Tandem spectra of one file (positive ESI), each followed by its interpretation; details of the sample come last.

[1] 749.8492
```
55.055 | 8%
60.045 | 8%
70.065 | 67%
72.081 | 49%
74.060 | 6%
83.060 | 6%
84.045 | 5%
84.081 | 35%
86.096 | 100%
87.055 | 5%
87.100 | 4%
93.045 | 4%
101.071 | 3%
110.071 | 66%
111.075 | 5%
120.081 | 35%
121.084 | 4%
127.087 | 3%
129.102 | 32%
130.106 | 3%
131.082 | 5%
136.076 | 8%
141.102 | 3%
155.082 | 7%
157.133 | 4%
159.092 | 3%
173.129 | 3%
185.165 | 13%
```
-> Fragments with one fitting formula: 155.082 C7H11N2O2+, 136.076 C8H10NO+, 131.082 C5H11N2O2+, 129.102 C6H13N2O+, 120.081 C8H10N+, 110.071 C5H8N3+, 86.096 C5H12N+, 84.081 C5H10N+, 83.060 C4H7N2+, 74.060 C3H8NO+, 72.081 C4H10N+, 70.065 C4H8N+, 60.045 C2H6NO+, 55.055 C4H7+. Possible markers: 120.081 (phenylalanine immonium), 110.071 (histidine immonium), 86.096 (leucine or isoleucine immonium). It comes off at 4.5 min.

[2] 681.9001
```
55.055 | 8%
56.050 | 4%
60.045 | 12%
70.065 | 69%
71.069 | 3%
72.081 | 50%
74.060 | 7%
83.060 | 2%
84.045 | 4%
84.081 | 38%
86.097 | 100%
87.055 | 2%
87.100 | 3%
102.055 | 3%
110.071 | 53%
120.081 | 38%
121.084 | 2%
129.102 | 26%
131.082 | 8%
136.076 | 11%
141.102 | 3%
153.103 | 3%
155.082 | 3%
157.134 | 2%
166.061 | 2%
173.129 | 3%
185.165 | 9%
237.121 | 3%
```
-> Fragments with one fitting formula: 136.076 C8H10NO+, 131.082 C5H11N2O2+, 129.102 C6H13N2O+, 120.081 C8H10N+, 110.071 C5H8N3+, 86.097 C5H12N+, 84.081 C5H10N+, 74.060 C3H8NO+, 72.081 C4H10N+, 70.065 C4H8N+, 60.045 C2H6NO+, 55.055 C4H7+. Possible markers: 120.081 (phenylalanine immonium), 110.071 (histidine immonium), 86.097 (leucine or isoleucine immonium). It comes off at 4.5 min.

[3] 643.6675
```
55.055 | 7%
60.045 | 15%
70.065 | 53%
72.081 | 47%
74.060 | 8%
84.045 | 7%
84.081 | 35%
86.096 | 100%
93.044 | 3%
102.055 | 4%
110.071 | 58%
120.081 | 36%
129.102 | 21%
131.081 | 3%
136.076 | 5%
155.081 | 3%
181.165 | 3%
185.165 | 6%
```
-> Fragments with one fitting formula: 129.102 C6H13N2O+, 120.081 C8H10N+, 110.071 C5H8N3+, 86.096 C5H12N+, 84.081 C5H10N+, 84.045 C4H6NO+, 74.060 C3H8NO+, 72.081 C4H10N+, 70.065 C4H8N+, 60.045 C2H6NO+, 55.055 C4H7+. Possible markers: 120.081 (phenylalanine immonium), 110.071 (histidine immonium), 86.096 (leucine or isoleucine immonium). It comes off at 4.5 min.

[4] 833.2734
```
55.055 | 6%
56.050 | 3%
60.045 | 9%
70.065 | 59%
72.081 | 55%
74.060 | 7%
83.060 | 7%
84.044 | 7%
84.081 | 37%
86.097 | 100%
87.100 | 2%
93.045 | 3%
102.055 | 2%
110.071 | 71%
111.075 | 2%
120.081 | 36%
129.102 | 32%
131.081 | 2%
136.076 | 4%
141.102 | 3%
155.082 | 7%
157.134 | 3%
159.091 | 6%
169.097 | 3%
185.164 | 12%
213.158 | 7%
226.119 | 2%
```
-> Fragments with one fitting formula: 159.091 C10H11N2+, 155.082 C7H11N2O2+, 129.102 C6H13N2O+, 120.081 C8H10N+, 110.071 C5H8N3+, 86.097 C5H12N+, 84.081 C5H10N+, 84.044 C4H6NO+, 83.060 C4H7N2+, 74.060 C3H8NO+, 72.081 C4H10N+, 70.065 C4H8N+, 60.045 C2H6NO+, 55.055 C4H7+. Possible markers: 120.081 (phenylalanine immonium), 110.071 (histidine immonium), 86.097 (leucine or isoleucine immonium). It comes off at 4.5 min.

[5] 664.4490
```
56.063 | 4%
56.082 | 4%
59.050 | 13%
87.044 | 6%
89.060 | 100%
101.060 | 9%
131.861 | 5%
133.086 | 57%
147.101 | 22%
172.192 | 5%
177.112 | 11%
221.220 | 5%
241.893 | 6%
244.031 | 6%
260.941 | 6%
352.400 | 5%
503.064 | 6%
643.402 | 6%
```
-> Ion C30H66NO14+, likely [M+NH4]+ of C30H62O14; structure open. Class: Organooxygen compounds. Estimated probability 0.77. It comes off at 3.8 min.
Possible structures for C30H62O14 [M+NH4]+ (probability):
  CCCCOCCOCCOCCOCCOCCOCCOCCOCCOCCOCCOCCOCCOCCO (in silico) (10%)
  CC(C)COCCOCCOCCOCCOCCOCCOCCOCCOCCOCCOCCOCCOCCO (6%)
  CC(C)(C)OCCOCCOCCOCCOCCOCCOCCOCCOCCOCCOCCOCCOCCO (in silico) (4%)
  other (80%)
Peak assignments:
  m/z 59.050 C3H7O+
  m/z 87.044 C4H7O2+
  m/z 89.060 C4H9O2+
  m/z 101.060 C5H9O2+
  m/z 133.086 C6H13O3+
  m/z 147.101 C7H15O3+
  m/z 177.112 C8H17O4+

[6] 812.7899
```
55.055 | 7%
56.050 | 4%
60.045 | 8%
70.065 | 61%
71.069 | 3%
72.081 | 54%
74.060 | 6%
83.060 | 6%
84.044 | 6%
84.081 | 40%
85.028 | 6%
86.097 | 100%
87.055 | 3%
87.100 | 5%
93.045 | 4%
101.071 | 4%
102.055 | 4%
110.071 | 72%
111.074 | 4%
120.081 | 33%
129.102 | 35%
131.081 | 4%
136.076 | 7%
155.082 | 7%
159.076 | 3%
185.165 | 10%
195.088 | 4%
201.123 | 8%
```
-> Fragments with one fitting formula: 155.082 C7H11N2O2+, 136.076 C8H10NO+, 129.102 C6H13N2O+, 120.081 C8H10N+, 110.071 C5H8N3+, 86.097 C5H12N+, 85.028 C4H5O2+, 84.081 C5H10N+, 84.044 C4H6NO+, 83.060 C4H7N2+, 74.060 C3H8NO+, 72.081 C4H10N+, 70.065 C4H8N+, 60.045 C2H6NO+, 55.055 C4H7+. Possible markers: 120.081 (phenylalanine immonium), 110.071 (histidine immonium), 84.081 (lysine or pipecolate immonium). It comes off at 4.4 min.

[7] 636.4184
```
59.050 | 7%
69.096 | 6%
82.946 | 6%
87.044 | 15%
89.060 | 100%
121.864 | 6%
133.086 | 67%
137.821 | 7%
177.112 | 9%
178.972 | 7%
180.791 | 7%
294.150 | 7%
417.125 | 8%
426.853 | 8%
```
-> Ion C28H62NO14+, likely [M+NH4]+ of C28H58O14; structure open. Class: Organooxygen compounds. Estimated probability 0.90. It comes off at 3.4 min.
Possible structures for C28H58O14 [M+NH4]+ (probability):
  CCOCCOCCOCCOCCOCCOCCOCCOCCOCCOCCOCCOCCOCCO (19%)
  OCCOCCOCCOCCOCCOCCOCCCCOCCOCCOCCOCCOCCOCCO (in silico) (13%)
  other (68%)
Peak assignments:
  m/z 59.050 C3H7O+
  m/z 87.044 C4H7O2+
  m/z 89.060 C4H9O2+
  m/z 133.086 C6H13O3+
  m/z 177.112 C8H17O4+
  m/z 294.150 C19H20NO2+

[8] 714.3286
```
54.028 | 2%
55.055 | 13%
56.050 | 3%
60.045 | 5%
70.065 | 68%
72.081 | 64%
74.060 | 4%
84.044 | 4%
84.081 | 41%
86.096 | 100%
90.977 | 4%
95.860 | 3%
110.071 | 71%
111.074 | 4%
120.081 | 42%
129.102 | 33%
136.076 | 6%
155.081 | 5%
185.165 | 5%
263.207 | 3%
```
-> Fragments with one fitting formula: 136.076 C8H10NO+, 129.102 C6H13N2O+, 120.081 C8H10N+, 110.071 C5H8N3+, 86.096 C5H12N+, 84.081 C5H10N+, 72.081 C4H10N+, 70.065 C4H8N+, 60.045 C2H6NO+, 55.055 C4H7+. Possible markers: 120.081 (phenylalanine immonium), 110.071 (histidine immonium), 86.096 (leucine or isoleucine immonium). Ranked ion formulas (unconfirmed): C29H52N3O17+ 0.19. It comes off at 4.6 min.

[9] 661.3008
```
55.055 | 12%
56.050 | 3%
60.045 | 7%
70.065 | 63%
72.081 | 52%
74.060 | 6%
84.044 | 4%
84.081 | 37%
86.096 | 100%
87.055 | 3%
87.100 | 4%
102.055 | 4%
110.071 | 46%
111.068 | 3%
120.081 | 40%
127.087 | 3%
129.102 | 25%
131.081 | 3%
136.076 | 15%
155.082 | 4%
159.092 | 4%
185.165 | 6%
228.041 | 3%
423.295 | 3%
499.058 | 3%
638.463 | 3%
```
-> Fragments with one fitting formula: 136.076 C8H10NO+, 120.081 C8H10N+, 110.071 C5H8N3+, 86.096 C5H12N+, 84.081 C5H10N+, 74.060 C3H8NO+, 72.081 C4H10N+, 70.065 C4H8N+, 60.045 C2H6NO+, 55.055 C4H7+. Possible markers: 136.076 (tyrosine immonium), 120.081 (phenylalanine immonium), 110.071 (histidine immonium). It comes off at 4.6 min.

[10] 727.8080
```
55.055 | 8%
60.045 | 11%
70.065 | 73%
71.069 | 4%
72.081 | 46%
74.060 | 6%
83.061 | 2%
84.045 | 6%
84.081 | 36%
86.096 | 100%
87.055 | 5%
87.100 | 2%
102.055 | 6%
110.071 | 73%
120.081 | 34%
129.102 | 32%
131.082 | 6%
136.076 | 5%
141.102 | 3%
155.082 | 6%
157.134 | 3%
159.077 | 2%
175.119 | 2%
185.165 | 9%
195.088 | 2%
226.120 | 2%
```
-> Fragments with one fitting formula: 155.082 C7H11N2O2+, 136.076 C8H10NO+, 131.082 C5H11N2O2+, 129.102 C6H13N2O+, 120.081 C8H10N+, 110.071 C5H8N3+, 102.055 C4H8NO2+, 86.096 C5H12N+, 84.081 C5H10N+, 84.045 C4H6NO+, 74.060 C3H8NO+, 72.081 C4H10N+, 70.065 C4H8N+, 60.045 C2H6NO+, 55.055 C4H7+. Possible markers: 120.081 (phenylalanine immonium), 110.071 (histidine immonium), 86.096 (leucine or isoleucine immonium). It comes off at 4.5 min.

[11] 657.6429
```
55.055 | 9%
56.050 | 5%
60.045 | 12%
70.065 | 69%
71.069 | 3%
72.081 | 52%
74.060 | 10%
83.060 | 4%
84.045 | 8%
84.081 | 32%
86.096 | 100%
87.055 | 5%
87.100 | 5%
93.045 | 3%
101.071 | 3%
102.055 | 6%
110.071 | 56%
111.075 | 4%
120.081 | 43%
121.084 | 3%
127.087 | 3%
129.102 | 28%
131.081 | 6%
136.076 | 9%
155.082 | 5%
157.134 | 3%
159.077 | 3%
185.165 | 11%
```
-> Fragments with one fitting formula: 136.076 C8H10NO+, 131.081 C5H11N2O2+, 129.102 C6H13N2O+, 120.081 C8H10N+, 110.071 C5H8N3+, 102.055 C4H8NO2+, 86.096 C5H12N+, 84.081 C5H10N+, 84.045 C4H6NO+, 74.060 C3H8NO+, 72.081 C4H10N+, 70.065 C4H8N+, 60.045 C2H6NO+, 55.055 C4H7+. Possible markers: 120.081 (phenylalanine immonium), 110.071 (histidine immonium), 86.096 (leucine or isoleucine immonium). It comes off at 4.5 min.

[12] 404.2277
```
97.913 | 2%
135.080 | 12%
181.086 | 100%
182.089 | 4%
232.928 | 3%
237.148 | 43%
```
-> Ranked ion formulas (unconfirmed): C19H34NO8+ 0.77. Top candidate: [M+NH4]+ of C19H30O8. Under C19H34NO8+: fragment formulas: 237.148 C14H21O3+, 181.086 C10H13O3+, 135.080 C9H11O+. It comes off at 4.3 min.

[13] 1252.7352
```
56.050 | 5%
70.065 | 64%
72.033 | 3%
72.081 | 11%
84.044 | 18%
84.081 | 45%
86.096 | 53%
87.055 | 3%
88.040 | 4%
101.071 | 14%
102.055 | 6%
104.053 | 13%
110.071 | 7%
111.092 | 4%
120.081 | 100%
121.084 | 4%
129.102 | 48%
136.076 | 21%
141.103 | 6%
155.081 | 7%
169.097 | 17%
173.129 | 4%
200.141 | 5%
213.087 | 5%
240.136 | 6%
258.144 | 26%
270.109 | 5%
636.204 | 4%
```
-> Fragments with one fitting formula: 169.097 C8H13N2O2+, 155.081 C7H11N2O2+, 136.076 C8H10NO+, 129.102 C6H13N2O+, 120.081 C8H10N+, 110.071 C5H8N3+, 102.055 C4H8NO2+, 101.071 C4H9N2O+, 86.096 C5H12N+, 84.081 C5H10N+, 84.044 C4H6NO+, 72.081 C4H10N+, 70.065 C4H8N+, 56.050 C3H6N+. Possible markers: 136.076 (tyrosine immonium), 120.081 (phenylalanine immonium), 86.096 (leucine or isoleucine immonium). It comes off at 4.9 min.

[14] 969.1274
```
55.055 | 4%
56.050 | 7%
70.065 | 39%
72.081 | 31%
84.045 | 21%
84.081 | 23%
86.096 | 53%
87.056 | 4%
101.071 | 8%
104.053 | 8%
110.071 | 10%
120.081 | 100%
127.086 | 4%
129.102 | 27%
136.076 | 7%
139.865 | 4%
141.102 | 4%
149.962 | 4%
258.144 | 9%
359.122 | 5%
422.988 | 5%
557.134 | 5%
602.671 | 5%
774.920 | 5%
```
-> Fragments with one fitting formula: 136.076 C8H10NO+, 129.102 C6H13N2O+, 120.081 C8H10N+, 110.071 C5H8N3+, 101.071 C4H9N2O+, 86.096 C5H12N+, 84.081 C5H10N+, 84.045 C4H6NO+, 72.081 C4H10N+, 70.065 C4H8N+, 56.050 C3H6N+. Possible markers: 120.081 (phenylalanine immonium), 86.096 (leucine or isoleucine immonium), 84.081 (lysine or pipecolate immonium). It comes off at 4.9 min.

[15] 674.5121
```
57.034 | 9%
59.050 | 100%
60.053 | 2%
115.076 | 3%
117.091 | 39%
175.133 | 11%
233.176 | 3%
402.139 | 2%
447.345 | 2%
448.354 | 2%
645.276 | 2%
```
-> Ranked ion formulas (unconfirmed): C37H73NO7P+ 0.88. Top candidate: [M+H]+ of C37H72NO7P. Under C37H73NO7P+: main product ions: 175.133 C9H19O3+, 117.091 C6H13O2+, 59.050 C3H7O+, 57.034 C3H5O+. It comes off at 5.6 min.

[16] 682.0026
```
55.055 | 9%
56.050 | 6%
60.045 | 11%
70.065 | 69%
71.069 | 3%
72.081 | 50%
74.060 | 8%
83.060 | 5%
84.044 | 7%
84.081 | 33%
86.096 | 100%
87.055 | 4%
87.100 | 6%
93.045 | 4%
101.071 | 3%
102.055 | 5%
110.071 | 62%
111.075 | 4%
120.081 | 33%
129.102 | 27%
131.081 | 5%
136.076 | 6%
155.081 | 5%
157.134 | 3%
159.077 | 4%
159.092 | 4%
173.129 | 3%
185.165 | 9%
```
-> Fragments with one fitting formula: 136.076 C8H10NO+, 131.081 C5H11N2O2+, 129.102 C6H13N2O+, 120.081 C8H10N+, 110.071 C5H8N3+, 102.055 C4H8NO2+, 86.096 C5H12N+, 84.081 C5H10N+, 84.044 C4H6NO+, 74.060 C3H8NO+, 72.081 C4H10N+, 70.065 C4H8N+, 60.045 C2H6NO+, 56.050 C3H6N+, 55.055 C4H7+. Possible markers: 120.081 (phenylalanine immonium), 110.071 (histidine immonium), 86.096 (leucine or isoleucine immonium). It comes off at 4.5 min.

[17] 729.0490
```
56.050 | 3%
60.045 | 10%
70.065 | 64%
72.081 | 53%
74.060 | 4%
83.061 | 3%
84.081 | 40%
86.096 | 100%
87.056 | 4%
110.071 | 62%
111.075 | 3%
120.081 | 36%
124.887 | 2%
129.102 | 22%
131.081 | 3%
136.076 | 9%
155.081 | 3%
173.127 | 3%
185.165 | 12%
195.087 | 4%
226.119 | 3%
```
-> Fragments with one fitting formula: 136.076 C8H10NO+, 129.102 C6H13N2O+, 120.081 C8H10N+, 110.071 C5H8N3+, 86.096 C5H12N+, 84.081 C5H10N+, 72.081 C4H10N+, 70.065 C4H8N+, 60.045 C2H6NO+. Possible markers: 120.081 (phenylalanine immonium), 110.071 (histidine immonium), 86.096 (leucine or isoleucine immonium). It comes off at 4.7 min.

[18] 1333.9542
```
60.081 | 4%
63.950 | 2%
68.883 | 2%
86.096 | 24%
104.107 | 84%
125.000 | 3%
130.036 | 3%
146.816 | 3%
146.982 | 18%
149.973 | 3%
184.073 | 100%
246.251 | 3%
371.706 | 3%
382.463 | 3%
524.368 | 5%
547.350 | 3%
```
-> Fragments with one fitting formula: 104.107 C5H14NO+, 86.096 C5H12N+. Possible markers: 104.107 (choline). It comes off at 7.0 min.

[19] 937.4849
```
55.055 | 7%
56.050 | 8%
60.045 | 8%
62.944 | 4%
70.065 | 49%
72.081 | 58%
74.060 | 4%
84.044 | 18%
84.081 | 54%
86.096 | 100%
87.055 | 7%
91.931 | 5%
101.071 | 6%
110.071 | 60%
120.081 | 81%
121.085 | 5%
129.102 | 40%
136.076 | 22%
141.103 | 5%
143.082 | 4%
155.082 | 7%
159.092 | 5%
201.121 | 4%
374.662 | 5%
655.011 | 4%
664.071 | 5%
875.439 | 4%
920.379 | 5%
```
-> Fragments with one fitting formula: 159.092 C10H11N2+, 155.082 C7H11N2O2+, 141.103 C7H13N2O+, 136.076 C8H10NO+, 129.102 C6H13N2O+, 120.081 C8H10N+, 110.071 C5H8N3+, 101.071 C4H9N2O+, 87.055 C3H7N2O+, 86.096 C5H12N+, 84.081 C5H10N+, 84.044 C4H6NO+, 72.081 C4H10N+, 70.065 C4H8N+, 60.045 C2H6NO+, 56.050 C3H6N+, 55.055 C4H7+. Possible markers: 136.076 (tyrosine immonium), 120.081 (phenylalanine immonium), 110.071 (histidine immonium). It comes off at 4.7 min.
